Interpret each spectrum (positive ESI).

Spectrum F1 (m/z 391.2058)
116.070; I=24 (C5H10NO2+) | 120.080; I=16 (C8H10N+) | 149.024; I=15 (C8H5O3+) | 164.105; I=17 | 210.970; I=10 | 229.152; I=14 (C11H21N2O3+) | 230.138; I=100 (C11H20NO4+) | 231.139; I=11 | 248.146; I=17 (C11H22NO5+) | 307.167; I=53 | 309.176; I=16 | 319.170; I=11 | 355.185; I=44 (C17H27N2O6+ (loss of 2 H2O)) | 373.193; I=14 (C17H29N2O7+ (loss of H2O))
Identity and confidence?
Ion C17H31N2O8+, likely [M+H]+ of C17H30N2O8; structure open. Class: Carboxylic acids and derivatives. Estimated probability 0.89. Eluted at 86 s.
Ranked candidates for C17H30N2O8 [M+H]+: 0.17 CC(C)CC(NCC(=O)C(O)C(O)C(O)CO)C(=O)N1CCCC1C(=O)O (in silico); 0.03 CCC(C)C(NCC(=O)C(O)C(O)C(O)CO)C(=O)N1CCCC1C(=O)O (in silico); 0.80 other

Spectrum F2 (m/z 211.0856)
77.040; I=6 | 79.037; I=9 | 154.065; I=6 (C11H8N+ (loss of C2H3NO)) | 154.079; I=10 | 157.050; I=6 | 167.057; I=6 | 168.027; I=7 | 168.066; I=37 | 183.091; I=22 (C12H11N2+ (loss of CO)) | 184.091; I=5 | 193.082; I=7 | 196.063; I=23 | 197.068; I=9 | 211.087; I=100 (precursor)
What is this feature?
Ion C13H11N2O+, likely [M+H]+ of C13H10N2O; structure open. This scan alone may not settle the call. Estimated probability 0.84. Eluted at 87 s.
Ranked candidates: 0.30 Pyocyanin, C[n+]1c2ccccc2nc2c([O-])cccc21 as [M+H]+; 0.03 C[n+]1c2ccccc2nc2cc(O)ccc21 as [M]+; 0.67 other

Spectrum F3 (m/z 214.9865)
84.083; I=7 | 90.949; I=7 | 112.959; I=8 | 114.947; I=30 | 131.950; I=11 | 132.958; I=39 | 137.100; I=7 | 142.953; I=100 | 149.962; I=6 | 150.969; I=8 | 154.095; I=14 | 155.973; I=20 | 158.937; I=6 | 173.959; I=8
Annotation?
Likely inorganic or metal-containing ion. Estimated probability 0.80. Eluted at 101 s.

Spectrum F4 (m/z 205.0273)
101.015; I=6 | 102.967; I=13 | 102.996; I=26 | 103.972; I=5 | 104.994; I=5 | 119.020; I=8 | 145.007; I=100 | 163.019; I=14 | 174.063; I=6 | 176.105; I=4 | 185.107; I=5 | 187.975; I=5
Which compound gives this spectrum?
Best ion formula, uncertain: C14H5O2+. May be an in-source fragment. Eluted at 102 s.

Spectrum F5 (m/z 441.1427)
92.050; I=15 (C6H6N+) | 108.044; I=65 (C6H6NO+) | 118.064; I=11 (C8H8N+) | 122.060; I=14 (C7H8NO+) | 124.086; I=59 (C6H10N3+) | 145.049; I=13 | 156.013; I=11 (C2H6NO7+) | 186.032; I=100 | 188.029; I=10 (C5H6N3O5+) | 204.044; I=16 | 254.102; I=35 (C12H16NO5+) | 318.061; I=22 | 321.103; I=14 (C14H17N4O3S+) | 441.142; I=81 (precursor)
Annotation?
[M+H]+ of C18H24N4O7S, probably Cc1cc(C)nc(NS(=O)(=O)c2ccc(NC3OC(CO)C(O)C(O)C3O)cc2)n1. Class: Benzene and substituted derivatives. Estimated probability 0.76. Eluted at 104 s.
Ranked candidates for C18H24N4O7S [M+H]+: 0.76 Cc1cc(C)nc(NS(=O)(=O)c2ccc(NC3OC(CO)C(O)C(O)C3O)cc2)n1; 0.24 other

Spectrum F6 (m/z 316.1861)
86.097; I=66 (C5H12N+) | 116.071; I=48 (C5H10NO2+) | 128.105; I=19 (C7H14NO+) | 136.084; I=8 | 136.931; I=12 | 136.956; I=9 | 150.065; I=12 (C7H8N3O+) | 155.124; I=9 | 171.145; I=14 | 173.129; I=100 | 174.130; I=13 | 188.065; I=9 (C6H10N3O4+) | 203.138; I=13 (C9H19N2O3+) | 269.096; I=9
What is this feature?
Best ion formula, uncertain: C14H26N3O5+. Estimated probability 0.53. Eluted at 111 s.
Ranked candidates for C14H25N3O5 [M+H]+: 0.19 Leu-Ser-Pro, CC(C)CC(N)C(=O)NC(CO)C(=O)N1CCCC1C(=O)O; 0.09 Ser-Ile-Pro, CCC(C)C(NC(=O)C(N)CO)C(=O)N1CCCC1C(=O)O; 0.09 Ser-Leu-Pro, CC(C)CC(NC(=O)C(N)CO)C(=O)N1CCCC1C(=O)O; 0.06 Ile-Ser-Pro, CCC(C)C(N)C(=O)NC(CO)C(=O)N1CCCC1C(=O)O; 0.05 Thr-Val-Pro, CC(C)C(NC(=O)C(N)C(C)O)C(=O)N1CCCC1C(=O)O; 0.52 other

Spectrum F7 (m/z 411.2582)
70.065; I=12 (C4H8N+) | 73.084; I=5 | 112.050; I=17 (C4H6N3O+) | 116.068; I=9 | 122.057; I=5 | 124.087; I=16 | 136.075; I=18 (C8H10NO+) | 152.056; I=6 (C4H10NO5+) | 156.014; I=12 | 164.068; I=6 | 171.146; I=12 | 186.032; I=19 | 213.123; I=100 (C10H17N2O3+) | 224.087; I=15
Annotation?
Tentatively CC(C)C(N)C(=O)NC(C(=O)N1CCCC1C(=O)N1CCCC1C(=O)O)C(C)C or a related isomer (C20H34N4O5, [M+H]+). Class: Polypeptides. Estimated probability 0.61. Eluted at 113 s.
Ranked candidates for C20H34N4O5 [M+H]+: 0.61 CC(C)C(N)C(=O)NC(C(=O)N1CCCC1C(=O)N1CCCC1C(=O)O)C(C)C; 0.39 other

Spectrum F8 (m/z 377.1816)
70.065; I=14 (C4H8N+) | 86.098; I=17 | 116.071; I=56 (C5H10NO2+) | 120.081; I=58 (C8H10N+) | 136.075; I=100 (C8H10NO+) | 171.075; I=13 (C7H11N2O3+) | 175.087; I=25 | 196.060; I=47 (C9H10NO4+) | 201.124; I=12 (C9H17N2O3+) | 213.088; I=11 | 217.099; I=18 | 235.145; I=32 | 244.099; I=11 | 256.962; I=19
What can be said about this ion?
Tentatively Phe-Asn-Pro, NC(=O)CC(NC(=O)C(N)Cc1ccccc1)C(=O)N1CCCC1C(=O)O or a related isomer (C18H24N4O5, [M+H]+). Class: Carboxylic acids and derivatives. This scan alone may not settle the call. Estimated probability 0.60. Eluted at 116 s.
Ranked candidates for C18H24N4O5 [M+H]+: 0.60 Phe-Asn-Pro, NC(=O)CC(NC(=O)C(N)Cc1ccccc1)C(=O)N1CCCC1C(=O)O; 0.07 Asn-Phe-Pro, NC(=O)CC(N)C(=O)NC(Cc1ccccc1)C(=O)N1CCCC1C(=O)O; 0.33 other

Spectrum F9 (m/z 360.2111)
70.066; I=56 (C4H8N+) | 72.082; I=23 (C4H10N+) | 86.097; I=100 | 116.070; I=73 (C5H10NO2+) | 120.080; I=46 (C8H10N+) | 129.108; I=14 | 197.127; I=20 (C10H17N2O2+) | 199.180; I=21 (C11H23N2O+) | 201.124; I=15 (C9H17N2O3+) | 213.123; I=30 (C10H17N2O3+) | 215.137; I=35 (C10H19N2O3+) | 216.143; I=16 | 217.137; I=19 | 247.127; I=18 (C10H19N2O5+)
Identity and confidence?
Ion C16H30N3O6+, likely [M+H]+ of C16H29N3O6; structure open. Estimated probability 0.93. Eluted at 123 s.

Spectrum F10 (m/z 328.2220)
70.064; I=8 (C4H8N+) | 72.081; I=34 (C4H10N+) | 86.096; I=67 (C5H12N+) | 116.070; I=100 (C5H10NO2+) | 117.074; I=6 | 119.048; I=4 (C8H7O+) | 120.081; I=9 (C8H10N+) | 142.122; I=4 (C8H16NO+) | 183.114; I=4 (C14H15+) | 185.164; I=65 (C10H21N2O+) | 186.165; I=7 | 187.145; I=18 (C9H19N2O2+) | 213.161; I=9 | 296.089; I=9
Which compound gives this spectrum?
Tentatively Leu-Val-Pro, CC(C)CC(N)C(=O)NC(C(=O)N1CCCC1C(=O)O)C(C)C or a related isomer (C16H29N3O4, [M+H]+). Class: Carboxylic acids and derivatives. Estimated probability 0.52. Eluted at 123 s.
Ranked candidates for C16H29N3O4 [M+H]+: 0.10 Ile-Val-Pro, CCC(C)C(N)C(=O)NC(C(=O)N1CCCC1C(=O)O)C(C)C; 0.08 Val-Ile-Pro, CCC(C)C(NC(=O)C(N)C(C)C)C(=O)N1CCCC1C(=O)O; 0.06 Leu-Val-Pro, CC(C)CC(N)C(=O)NC(C(=O)N1CCCC1C(=O)O)C(C)C; 0.04 Val-Leu-Pro, CC(C)CC(NC(=O)C(N)C(C)C)C(=O)N1CCCC1C(=O)O; 0.72 other

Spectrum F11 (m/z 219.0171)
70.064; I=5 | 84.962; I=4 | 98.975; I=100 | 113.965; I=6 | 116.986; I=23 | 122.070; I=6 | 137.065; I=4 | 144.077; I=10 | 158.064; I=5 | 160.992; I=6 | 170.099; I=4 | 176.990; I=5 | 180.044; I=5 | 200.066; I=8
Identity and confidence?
Likely inorganic or metal-containing ion. Estimated probability 0.80. Eluted at 125 s.

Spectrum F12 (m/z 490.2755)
164.104; I=23 | 198.112; I=25 (C10H16NO3+) | 212.127; I=41 (C11H18NO3+) | 213.125; I=20 | 216.122; I=58 (C10H18NO4+) | 230.138; I=85 (C11H20NO4+) | 248.150; I=27 | 263.175; I=82 (C15H23N2O2+) | 291.169; I=51 | 293.186; I=31 | 311.197; I=100 | 312.200; I=20 | 329.207; I=24 | 406.236; I=34
Identity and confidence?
Ion C22H40N3O9+, likely [M+H]+ of C22H39N3O9; structure open. Class: Carboxylic acids and derivatives. Estimated probability 0.89. Eluted at 126 s.

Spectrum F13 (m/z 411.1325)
92.050; I=24 | 108.044; I=47 (C6H6NO+) | 118.065; I=13 (C8H8N+) | 122.059; I=13 (C7H8NO+) | 124.087; I=47 | 133.050; I=15 (C6H5N4+) | 156.011; I=25 (C6H6NO2S+) | 186.032; I=92 | 204.044; I=14 | 213.122; I=37 (C10H17N2O3+) | 224.092; I=100 (C11H14NO4+) | 240.085; I=28 (C11H14NO5+) | 288.055; I=34 | 411.133; I=100 (precursor)
Annotation?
Ion C17H23N4O6S+, likely [M+H]+ of C17H22N4O6S; structure open. Estimated probability 0.85. Eluted at 128 s.
Ranked candidates for C17H22N4O6S [M+H]+: 0.17 Cc1cc(C)nc(NS(=O)(=O)c2ccc(NC3OCC(O)C(O)C3O)cc2)n1 (in silico); 0.83 other

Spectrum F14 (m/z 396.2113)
86.097; I=100 (C5H12N+) | 116.070; I=30 (C5H10NO2+) | 136.075; I=47 (C8H10NO+) | 142.122; I=30 (C8H16NO+) | 152.106; I=26 (C9H14NO+) | 156.010; I=29 | 165.053; I=23 (C9H9O3+) | 182.080; I=51 (C9H12NO3+) | 186.033; I=31 | 187.144; I=52 (C9H19N2O2+) | 208.095; I=21 (C11H14NO3+) | 213.122; I=33 (C10H17N2O3+) | 234.111; I=20 (C13H16NO3+) | 283.128; I=37 (C13H19N2O5+)
What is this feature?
Tentatively Thr-Leu-Tyr, CC(C)CC(NC(=O)C(N)C(C)O)C(=O)NC(Cc1ccc(O)cc1)C(=O)O or a related isomer (C19H29N3O6, [M+H]+). Class: Polypeptides. Estimated probability 0.50. Eluted at 132 s.

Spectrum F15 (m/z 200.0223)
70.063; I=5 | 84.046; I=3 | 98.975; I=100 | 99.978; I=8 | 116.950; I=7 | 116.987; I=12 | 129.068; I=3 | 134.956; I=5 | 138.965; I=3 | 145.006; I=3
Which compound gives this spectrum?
Reads as calcium adduct ion (CaC6H10NO4+). Estimated probability 0.62. Eluted at 139 s.

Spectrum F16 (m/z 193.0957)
55.019; I=5 | 69.034; I=7 (C4H5O+) | 69.047; I=7 | 70.066; I=10 | 96.043; I=17 (C5H6NO+ (loss of C5H7NO)) | 97.040; I=42 (C4H5N2O+ (loss of C6H8O)) | 97.079; I=9 | 109.989; I=5 | 112.010; I=6 | 112.952; I=5 | 125.070; I=100 (C6H9N2O+ (loss of C4H4O)) | 126.076; I=11 | 135.042; I=33 (C8H7O2+ (loss of C2H6N2)) | 142.953; I=8
Annotation?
Ion C10H13N2O2+, likely [M+H]+ of C10H12N2O2; structure open. This scan alone may not settle the call. Estimated probability 0.76. Eluted at 140 s.

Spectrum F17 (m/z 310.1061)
120.081; I=4 (C8H10N+) | 182.058; I=8 (C12H8NO+) | 210.054; I=12 (C13H8NO2+) | 210.091; I=6 (C14H12NO+) | 211.059; I=5 | 211.093; I=3 | 238.085; I=100 (C15H12NO2+ (loss of C3H4O2)) | 239.090; I=17 | 282.076; I=27 (C16H12NO4+ (loss of C2H4)) | 283.079; I=3 | 310.107; I=49 (precursor)
Which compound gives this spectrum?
Best ion formula, uncertain: C18H16NO4+. Estimated probability 0.58. Eluted at 147 s.

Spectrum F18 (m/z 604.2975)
136.075; I=48 (C8H10NO+) | 169.132; I=59 (C9H17N2O+) | 197.128; I=49 (C10H17N2O2+) | 213.121; I=19 | 227.102; I=60 (C10H15N2O4+) | 233.128; I=56 (C13H17N2O2+) | 261.121; I=65 (C14H17N2O3+) | 326.170; I=85 (C15H24N3O5+) | 342.179; I=20 (C19H24N3O3+) | 360.188; I=30 | 461.247; I=27 (C21H37N2O9+) | 462.244; I=18 | 489.235; I=100 | 604.297; I=91 (precursor)
Best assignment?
Likely beta-casochemotide-1, CC(C)C(NC(=O)C1CCCN1C(=O)C(N)Cc1ccc(O)cc1)C(=O)NC(CCC(=O)O)C(=O)N1CCCC1C(=O)O or a close isomer (C29H41N5O9, [M+H]+). Class: Polypeptides. Estimated probability 0.71. Eluted at 149 s.
Ranked candidates for C29H41N5O9 [M+H]+: 0.71 beta-casochemotide-1, CC(C)C(NC(=O)C1CCCN1C(=O)C(N)Cc1ccc(O)cc1)C(=O)NC(CCC(=O)O)C(=O)N1CCCC1C(=O)O; 0.29 other

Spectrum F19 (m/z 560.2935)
86.096; I=100 (C5H12N+) | 131.117; I=23 (C6H15N2O+) | 141.102; I=21 (C7H13N2O+) | 143.116; I=32 (C7H15N2O+) | 171.113; I=52 (C8H15N2O2+) | 214.155; I=21 | 229.118; I=32 (C10H17N2O4+) | 242.152; I=56 (C16H20NO+) | 243.131; I=20 | 245.111; I=39 (C10H17N2O5+) | 259.093; I=60 | 284.193; I=26 | 300.157; I=23 (C18H22NO3+) | 560.291; I=27 (precursor)
What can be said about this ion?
Best ion formula, uncertain: C24H42N5O10+. Estimated probability 0.59. Eluted at 151 s.

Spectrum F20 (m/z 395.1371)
92.050; I=13 (C6H6N+) | 99.043; I=31 (C5H7O2+) | 108.044; I=23 (C6H6NO+) | 117.054; I=16 (C5H9O3+) | 120.081; I=11 (C8H10N+) | 124.087; I=48 (C6H10N3+) | 136.075; I=22 (C8H10NO+) | 156.010; I=50 (C6H6NO2S+) | 186.032; I=69 | 204.043; I=18 | 208.097; I=30 (C11H14NO3+) | 272.058; I=25 (C11H14NO5S+) | 279.088; I=11 | 395.138; I=100 (precursor)
What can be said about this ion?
Best ion formula, uncertain: C17H23N4O5S+. Estimated probability 0.56. Eluted at 151 s.

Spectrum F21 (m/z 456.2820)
86.098; I=59 | 116.070; I=50 (C5H10NO2+) | 131.117; I=47 (C6H15N2O+) | 136.075; I=100 (C8H10NO+) | 178.084; I=24 | 200.138; I=24 (C9H18N3O2+) | 208.096; I=25 (C11H14NO3+) | 214.156; I=21 | 215.140; I=50 | 225.124; I=22 (C11H17N2O3+) | 228.134; I=34 (C10H18N3O3+) | 229.117; I=18 (C10H17N2O4+) | 242.149; I=91 (C11H20N3O3+) | 249.159; I=83 (C14H21N2O2+)
Identity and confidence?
Ion C21H38N5O6+, likely [M+H]+ of C21H37N5O6; structure open. Estimated probability 0.76. Eluted at 160 s.

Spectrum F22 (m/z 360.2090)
70.066; I=25 (C4H8N+) | 86.096; I=52 (C5H12N+) | 116.070; I=31 (C5H10NO2+) | 120.080; I=41 (C8H10N+) | 132.102; I=14 (C6H14NO2+) | 143.116; I=15 | 156.101; I=30 (C8H14NO2+) | 183.111; I=31 (C9H15N2O2+) | 199.179; I=14 (C11H23N2O+) | 201.123; I=100 (C9H17N2O3+) | 213.123; I=80 (C10H17N2O3+) | 217.132; I=30 (C13H17N2O+) | 238.083; I=14 | 296.093; I=43
Annotation?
Ion C16H30N3O6+, likely [M+H]+ of C16H29N3O6; structure open. This scan alone may not settle the call. Estimated probability 0.85. Eluted at 162 s.
Ranked candidates for C16H29N3O6 [M+H]+: 0.09 Glu-Val-Leu, CC(C)CC(NC(=O)C(NC(=O)C(N)CCC(=O)O)C(C)C)C(=O)O; 0.07 Glu-Leu-Val, CC(C)CC(NC(=O)C(N)CCC(=O)O)C(=O)NC(C(=O)O)C(C)C; 0.03 Glu-Val-Ile, CCC(C)C(NC(=O)C(NC(=O)C(N)CCC(=O)O)C(C)C)C(=O)O; 0.03 Glu-Ile-Val, CCC(C)C(NC(=O)C(N)CCC(=O)O)C(=O)NC(C(=O)O)C(C)C; 0.78 other

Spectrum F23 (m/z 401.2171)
116.069; I=32 (C5H10NO2+) | 127.086; I=43 (C6H11N2O+) | 129.101; I=14 (C6H13N2O+) | 130.064; I=61 (C9H8N+) | 136.075; I=14 (C8H10NO+) | 144.078; I=26 | 159.091; I=100 (C10H11N2+) | 186.129; I=33 | 187.086; I=67 (C11H11N2O+) | 196.110; I=18 (C14H14N+) | 213.138; I=31 (C14H17N2+) | 241.134; I=23 (C15H17N2O+) | 258.159; I=88 (C15H20N3O+) | 259.161; I=14
Identity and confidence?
Likely CC(C)C(NC(=O)C(N)Cc1c[nH]c2ccccc12)C(=O)N1CCCC1C(=O)O or a close isomer (C21H28N4O4, [M+H]+). Class: Carboxylic acids and derivatives. Estimated probability 0.73. Eluted at 163 s.
Ranked candidates for C21H28N4O4 [M+H]+: 0.73 CC(C)C(NC(=O)C(N)Cc1c[nH]c2ccccc12)C(=O)N1CCCC1C(=O)O; 0.27 other

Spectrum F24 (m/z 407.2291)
84.045; I=20 (C4H6NO+) | 86.097; I=64 (C5H12N+) | 120.081; I=68 (C8H10N+) | 129.065; I=27 (C5H9N2O2+) | 136.075; I=81 (C8H10NO+) | 166.086; I=42 (C9H12NO2+) | 196.143; I=100 (C10H18N3O+) | 197.127; I=53 (C10H17N2O2+) | 198.135; I=17 | 199.179; I=25 (C11H23N2O+) | 214.155; I=47 | 215.138; I=22 (C10H19N2O3+) | 249.158; I=19 (C14H21N2O2+) | 389.220; I=18
Best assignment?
Tentatively Gln-Leu-Phe, CC(C)CC(NC(=O)C(N)CCC(N)=O)C(=O)NC(Cc1ccccc1)C(=O)O or a related isomer (C20H30N4O5, [M+H]+). Class: Polypeptides. Estimated probability 0.52. Eluted at 164 s.
Ranked candidates for C20H30N4O5 [M+H]+: 0.23 Gln-Leu-Phe, CC(C)CC(NC(=O)C(N)CCC(N)=O)C(=O)NC(Cc1ccccc1)C(=O)O; 0.11 Gln-Ile-Phe, CCC(C)C(NC(=O)C(N)CCC(N)=O)C(=O)NC(Cc1ccccc1)C(=O)O; 0.66 other

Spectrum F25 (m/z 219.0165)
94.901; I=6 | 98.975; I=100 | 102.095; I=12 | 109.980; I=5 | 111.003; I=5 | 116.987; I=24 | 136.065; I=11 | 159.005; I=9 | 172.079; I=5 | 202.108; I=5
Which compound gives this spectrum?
Likely inorganic or metal-containing ion. This scan alone may not settle the call. Estimated probability 0.78. Eluted at 167 s.

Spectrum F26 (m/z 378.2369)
72.081; I=25 (C4H10N+) | 86.097; I=100 (C5H12N+) | 116.069; I=28 (C5H10NO2+) | 120.081; I=97 (C8H10N+) | 121.083; I=23 | 130.067; I=13 | 166.084; I=13 | 185.164; I=78 (C10H21N2O+) | 187.107; I=12 (C8H15N2O3+) | 198.093; I=16 | 229.148; I=14 | 233.165; I=16 (C14H21N2O+) | 267.137; I=16 (C18H19O2+) | 279.171; I=13
Best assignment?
Ion C20H32N3O4+, likely [M+H]+ of C20H31N3O4; structure open. Estimated probability 0.99. Eluted at 168 s.
Ranked candidates for C20H31N3O4 [M+H]+: 0.07 Val-Leu-Phe, CC(C)CC(NC(=O)C(N)C(C)C)C(=O)NC(Cc1ccccc1)C(=O)O; 0.05 Leu-Val-Phe, CC(C)CC(N)C(=O)NC(C(=O)NC(Cc1ccccc1)C(=O)O)C(C)C; 0.04 Ile-Phe-Val, CCC(C)C(N)C(=O)NC(Cc1ccccc1)C(=O)NC(C(=O)O)C(C)C; 0.04 Leu-Phe-Val, CC(C)CC(N)C(=O)NC(Cc1ccccc1)C(=O)NC(C(=O)O)C(C)C; 0.80 other

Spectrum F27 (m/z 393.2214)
86.097; I=69 (C5H12N+) | 114.090; I=32 (C6H12NO+) | 120.080; I=37 (C8H10N+) | 128.106; I=100 (C7H14NO+) | 136.075; I=14 (C8H10NO+) | 141.100; I=20 (C7H13N2O+) | 156.079; I=14 (C11H10N+) | 166.087; I=18 | 175.083; I=13 | 183.111; I=23 (C9H15N2O2+) | 198.091; I=14 (C13H12NO+) | 200.138; I=15 | 231.170; I=19 (C11H23N2O3+) | 246.078; I=25
Identity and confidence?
Ion C17H33N2O8+, likely [M+H]+ of C17H32N2O8; structure open. This scan alone may not settle the call. Estimated probability 0.80. Eluted at 168 s.

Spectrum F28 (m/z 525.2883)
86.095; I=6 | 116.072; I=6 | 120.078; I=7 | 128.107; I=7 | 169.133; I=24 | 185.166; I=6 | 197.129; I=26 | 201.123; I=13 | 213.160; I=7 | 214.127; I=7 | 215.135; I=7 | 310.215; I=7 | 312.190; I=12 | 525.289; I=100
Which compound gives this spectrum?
Small ions: 169.133 C9H17N2O+, 86.095 C5H12N+. Often a marker: 86.095 (leucine or isoleucine immonium); isomers are possible. Formula: undetermined. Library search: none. Eluted at 171 s.

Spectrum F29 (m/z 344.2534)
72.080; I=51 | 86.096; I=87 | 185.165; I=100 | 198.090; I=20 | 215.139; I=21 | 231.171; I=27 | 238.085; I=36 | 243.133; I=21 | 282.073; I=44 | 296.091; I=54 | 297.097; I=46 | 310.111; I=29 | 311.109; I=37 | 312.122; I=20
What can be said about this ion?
Best ion formula, uncertain: C17H34N3O4+. Eluted at 173 s.

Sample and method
Sample origin: Pseudomonas aeruginosa
Instrument: impact
Sample: time: 72 h; setting: static 24-well plate, 37 C; strain: PAO1; medium: Soothill artificial sputum medium; porcine gastric mucin % w/v: 0.5
Data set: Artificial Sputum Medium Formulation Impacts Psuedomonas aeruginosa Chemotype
